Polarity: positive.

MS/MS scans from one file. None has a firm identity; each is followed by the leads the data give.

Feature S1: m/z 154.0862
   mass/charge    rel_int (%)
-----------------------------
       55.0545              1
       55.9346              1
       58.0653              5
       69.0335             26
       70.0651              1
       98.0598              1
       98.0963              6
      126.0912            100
Likely Levetiracetam acid, CCC(C(=O)O)N1CCCC1=O (C8H13NO3, [M+H-H2O]+). Confidence 0.89.
Candidates for C8H13NO3 [M+H-H2O]+, with the chance of each: Levetiracetam acid, CCC(C(=O)O)N1CCCC1=O: 89% | 1-(2-oxopyrrolidin-1-yl)propyl formate, CCC(OC=O)N1CCCC1=O: 4% | not listed: 7%
Fragment ions: 58.0653 C3H8N+ (C5H4O2 lost) | 69.0335 C4H5O+ (C4H7NO lost) | 98.0963 C6H12N+ (C2O2 lost) | 126.0912 C7H12NO+ (CO lost)

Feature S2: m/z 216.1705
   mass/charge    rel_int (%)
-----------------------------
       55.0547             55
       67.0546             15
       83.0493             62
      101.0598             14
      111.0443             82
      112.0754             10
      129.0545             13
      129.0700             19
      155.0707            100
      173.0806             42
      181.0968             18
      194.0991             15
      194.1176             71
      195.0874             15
Low-mass fragments fit 101.0598 C5H9O2+, 83.0493 C5H7O+, 67.0546 C5H7+, 55.0547 C4H7+.

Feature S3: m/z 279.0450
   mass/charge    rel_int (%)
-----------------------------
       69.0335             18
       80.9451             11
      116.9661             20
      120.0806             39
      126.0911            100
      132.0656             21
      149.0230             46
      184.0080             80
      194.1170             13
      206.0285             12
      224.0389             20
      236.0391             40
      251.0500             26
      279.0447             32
Neutral losses: CO to 251.0500, HNCO to 236.0391. Low-mass fragments fit 120.0806 C8H10N+, 69.0335 C4H5O+. Often a marker: 120.0806 (phenylalanine immonium); isomers are possible.
